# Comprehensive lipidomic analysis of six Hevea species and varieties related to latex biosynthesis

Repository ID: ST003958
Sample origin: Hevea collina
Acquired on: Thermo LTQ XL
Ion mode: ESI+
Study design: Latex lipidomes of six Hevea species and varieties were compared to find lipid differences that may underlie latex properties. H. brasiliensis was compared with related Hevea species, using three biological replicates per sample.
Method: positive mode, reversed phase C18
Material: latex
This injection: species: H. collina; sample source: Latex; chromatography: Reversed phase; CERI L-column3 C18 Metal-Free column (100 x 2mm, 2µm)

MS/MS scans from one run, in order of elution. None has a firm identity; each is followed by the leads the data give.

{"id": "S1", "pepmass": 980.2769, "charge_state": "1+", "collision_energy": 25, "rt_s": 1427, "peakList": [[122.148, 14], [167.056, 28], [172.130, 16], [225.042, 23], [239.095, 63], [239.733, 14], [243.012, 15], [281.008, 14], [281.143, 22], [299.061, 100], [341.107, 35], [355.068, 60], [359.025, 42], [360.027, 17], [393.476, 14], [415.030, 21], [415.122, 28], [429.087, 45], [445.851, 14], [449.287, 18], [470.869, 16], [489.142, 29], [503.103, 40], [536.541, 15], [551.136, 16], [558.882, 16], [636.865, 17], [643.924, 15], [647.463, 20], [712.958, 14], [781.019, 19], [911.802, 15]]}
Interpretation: Reads as siloxane background ion. This scan alone may not settle the call.

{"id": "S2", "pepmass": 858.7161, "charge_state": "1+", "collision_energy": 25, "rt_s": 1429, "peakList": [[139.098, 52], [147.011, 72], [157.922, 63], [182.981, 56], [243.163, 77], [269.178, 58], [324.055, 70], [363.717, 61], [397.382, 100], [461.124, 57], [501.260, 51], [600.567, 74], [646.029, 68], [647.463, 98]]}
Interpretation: Ion formula probably C53H96NO7+. This scan alone may not settle the call.

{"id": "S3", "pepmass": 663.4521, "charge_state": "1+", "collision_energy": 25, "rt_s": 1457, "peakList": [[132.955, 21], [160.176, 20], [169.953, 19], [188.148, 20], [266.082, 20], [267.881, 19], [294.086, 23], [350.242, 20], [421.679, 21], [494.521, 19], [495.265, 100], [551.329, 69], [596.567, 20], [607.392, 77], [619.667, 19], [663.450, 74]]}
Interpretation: Ion formula probably C42H64O4P+.

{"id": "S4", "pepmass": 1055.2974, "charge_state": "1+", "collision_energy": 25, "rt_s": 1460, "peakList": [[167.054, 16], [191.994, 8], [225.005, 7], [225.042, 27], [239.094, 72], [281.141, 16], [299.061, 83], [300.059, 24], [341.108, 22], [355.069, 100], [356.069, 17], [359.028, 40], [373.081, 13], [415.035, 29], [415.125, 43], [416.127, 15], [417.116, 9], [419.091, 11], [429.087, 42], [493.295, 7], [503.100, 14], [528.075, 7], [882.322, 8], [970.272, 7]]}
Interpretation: Reads as siloxane background ion.

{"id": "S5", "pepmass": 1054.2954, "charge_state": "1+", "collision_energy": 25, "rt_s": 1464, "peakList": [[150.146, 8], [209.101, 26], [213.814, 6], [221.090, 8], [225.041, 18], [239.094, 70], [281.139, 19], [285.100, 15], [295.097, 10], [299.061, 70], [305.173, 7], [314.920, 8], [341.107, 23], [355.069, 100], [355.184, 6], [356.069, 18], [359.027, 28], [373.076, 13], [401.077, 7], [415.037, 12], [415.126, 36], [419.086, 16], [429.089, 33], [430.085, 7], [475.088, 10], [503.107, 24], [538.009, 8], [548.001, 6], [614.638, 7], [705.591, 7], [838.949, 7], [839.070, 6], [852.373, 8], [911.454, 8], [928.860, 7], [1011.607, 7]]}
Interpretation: Reads as siloxane background ion.

{"id": "S6", "pepmass": 980.7527, "charge_state": "1+", "collision_energy": 25, "rt_s": 1473, "peakList": [[263.200, 34, "C17H27O2+"], [291.230, 100, "C19H31O2+"], [319.228, 7], [347.257, 17, "C22H35O3+"], [627.458, 45, "C39H63O6+"], [655.489, 27, "C41H67O6+"], [935.693, 80, "C58H95O9+ loss of C2H7N"]]}
Interpretation: Ion formula probably C60H102NO9+.
Ranked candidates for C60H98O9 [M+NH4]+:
16% CCCCCc1cc(C)c(CCCCCCCCC(=O)OCC(COC(=O)CCCCCCCCc2oc(CCCCC)cc2C)OC(=O)CCCCCCCCc2oc(CCCCC)cc2C)o1 (in silico)
84% something else

{"id": "S7", "pepmass": 690.5811, "charge_state": "1+", "collision_energy": 25, "rt_s": 1481, "peakList": [[109.101, 33, "C8H13+"], [121.101, 15, "C9H13+"], [123.117, 40, "C9H15+"], [135.117, 24, "C10H15+"], [137.132, 40, "C10H17+"], [146.046, 10], [149.132, 40, "C11H17+"], [151.075, 30, "C9H11O2+"], [153.090, 21, "C9H13O2+"], [163.148, 32, "C12H19+"], [175.109, 12], [177.091, 32, "C11H13O2+"], [177.164, 12], [186.185, 9, "C11H24NO+"], [189.091, 9], [191.107, 44, "C12H15O2+"], [191.179, 63, "C14H23+"], [203.107, 27, "C13H15O2+"], [205.122, 24, "C13H17O2+"], [205.195, 33, "C15H25+"], [217.123, 13], [219.138, 40, "C14H19O2+"], [221.916, 10], [247.239, 14], [261.223, 18], [349.661, 9], [384.931, 9], [413.305, 48], [453.337, 53], [467.352, 10], [481.370, 14], [539.381, 11], [550.811, 8], [673.553, 100, "C46H73O3+ loss of NH3"], [688.203, 13], [690.583, 27, "precursor"]]}
Interpretation: Likely formula C46H72O3 ([M+NH4]+, ion C46H76NO3+). Likely class: Prenol lipids.
Ranked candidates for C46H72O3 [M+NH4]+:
11% CCCCCC=CCC=CCCCCCCCC(=O)Oc1cc2c(c(C)c1C)OC(C)(CCC=C(C)CCC=C(C)CCC=C(C)C)CC2 (in silico)
4% CCCCCC=CCC=CCCCCCCCC(=O)Oc1cc(C)c2c(c1C)CCC(C)(CCC=C(C)CCC=C(C)CCC=C(C)C)O2 (in silico)
85% something else

{"id": "S8", "pepmass": 673.5540, "charge_state": "1+", "collision_energy": 25, "rt_s": 1482, "peakList": [[116.133, 3], [123.116, 5, "C9H15+"], [133.840, 3], [149.132, 6, "C11H17+"], [151.074, 5, "C9H11O2+"], [153.091, 8, "C9H13O2+"], [163.148, 7, "C12H19+"], [170.887, 3], [173.786, 3], [191.107, 3, "C12H15O2+"], [205.194, 4, "C15H25+"], [277.894, 3], [363.998, 3], [391.029, 3], [413.302, 4, "C27H41O3+"], [553.340, 3], [591.148, 3], [643.804, 3], [673.554, 100, "precursor"]]}
Interpretation: Likely formula C46H72O3 ([M+H]+, ion C46H73O3+). This ion alone may not settle the call.

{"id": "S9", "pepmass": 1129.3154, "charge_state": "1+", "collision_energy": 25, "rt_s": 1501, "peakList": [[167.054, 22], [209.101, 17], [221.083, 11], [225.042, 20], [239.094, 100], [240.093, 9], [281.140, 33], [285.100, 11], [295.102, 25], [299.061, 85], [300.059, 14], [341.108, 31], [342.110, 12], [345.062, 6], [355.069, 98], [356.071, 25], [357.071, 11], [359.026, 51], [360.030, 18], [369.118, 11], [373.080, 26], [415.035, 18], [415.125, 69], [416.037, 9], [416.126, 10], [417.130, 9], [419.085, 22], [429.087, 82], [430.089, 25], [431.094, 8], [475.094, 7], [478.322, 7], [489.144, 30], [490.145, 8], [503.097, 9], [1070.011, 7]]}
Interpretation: Reads as siloxane background ion.

{"id": "S10", "pepmass": 291.2314, "charge_state": "1+", "collision_energy": 25, "rt_s": 1525, "peakList": [[107.085, 1, "C8H11+"], [109.064, 8, "C7H9O+"], [123.080, 1, "C8H11O+"], [123.117, 1, "C9H15+"], [165.127, 12, "C11H17O+"], [235.169, 5], [291.232, 100, "precursor"]]}
Interpretation: Likely formula C19H30O2 ([M+H]+, ion C19H31O2+).

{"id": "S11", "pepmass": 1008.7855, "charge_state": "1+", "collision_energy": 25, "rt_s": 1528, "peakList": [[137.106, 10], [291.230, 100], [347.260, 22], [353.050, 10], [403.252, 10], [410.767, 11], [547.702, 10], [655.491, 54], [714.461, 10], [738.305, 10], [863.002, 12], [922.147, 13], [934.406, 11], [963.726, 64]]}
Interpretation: Losses from the precursor: C2H7N to 963.726.

{"id": "S12", "pepmass": 935.7324, "charge_state": "1+", "collision_energy": 25, "rt_s": 1543, "peakList": [[291.231, 100, "C19H31O2+"], [347.257, 18, "C22H35O3+"], [627.497, 43, "C40H67O5+"], [655.490, 17, "C41H67O6+"], [935.731, 42, "precursor"]]}
Interpretation: Ion formula probably C59H99O8+.

{"id": "S13", "pepmass": 991.7576, "charge_state": "1+", "collision_energy": 25, "rt_s": 1548, "peakList": [[291.231, 30, "C19H31O2+"], [305.247, 100, "C20H33O2+"], [361.273, 10, "C23H37O3+"], [669.506, 18, "C42H69O6+"], [683.521, 9, "C43H71O6+"], [991.758, 70, "precursor"]]}
Interpretation: Ion formula probably C62H103O9+.
Ranked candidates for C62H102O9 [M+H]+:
11% CCCCCc1cc(C)c(CCCCCCCCC(=O)OCC(COC(=O)CCCCCCCCc2oc(CCCCC)c(C)c2C)OC(=O)CCCCCCCCc2oc(CCCCC)c(C)c2C)o1 (in silico)
89% something else

{"id": "S14", "pepmass": 907.7374, "charge_state": "1+", "collision_energy": 25, "rt_s": 1570, "peakList": [[263.236, 7, "C18H31O+"], [291.231, 100, "C19H31O2+"], [347.257, 23, "C22H35O3+"], [599.501, 65, "C39H67O4+"], [625.479, 8, "C40H65O5+"], [627.496, 78, "C40H67O5+"], [629.512, 10, "C40H69O5+"], [907.735, 62, "precursor"]]}
Interpretation: Ion formula probably C58H99O7+.

{"id": "S15", "pepmass": 937.7477, "charge_state": "1+", "collision_energy": 25, "rt_s": 1579, "peakList": [[291.231, 100, "C19H31O2+"], [347.257, 22, "C22H35O3+"], [629.511, 48, "C40H69O5+"], [655.490, 18, "C41H67O6+"], [937.745, 26, "precursor"]]}
Interpretation: Likely formula C59H100O8 ([M+H]+, ion C59H101O8+). Likely class: Glycerolipids.

{"id": "S16", "pepmass": 683.5992, "charge_state": "1+", "collision_energy": 25, "rt_s": 1580, "peakList": [[107.016, 4, "C3H7O2S+"], [115.021, 19, "C5H7OS+"], [131.052, 4, "C6H11OS+"], [143.016, 100, "C6H7O2S+"], [161.026, 19, "C6H9O3S+"], [203.073, 35, "C9H15O3S+"], [413.308, 40], [683.598, 5, "precursor"]]}
Interpretation: [M+H]+ of C42H82O4S; a weak lead is octadecyl 3-(3-octadecoxy-3-oxopropyl)sulfanylpropanoate, CCCCCCCCCCCCCCCCCCOC(=O)CCSCCC(=O)OCCCCCCCCCCCCCCCCCC or something close to it.
Ranked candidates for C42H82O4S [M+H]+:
60% octadecyl 3-(3-octadecoxy-3-oxopropyl)sulfanylpropanoate, CCCCCCCCCCCCCCCCCCOC(=O)CCSCCC(=O)OCCCCCCCCCCCCCCCCCC
40% something else
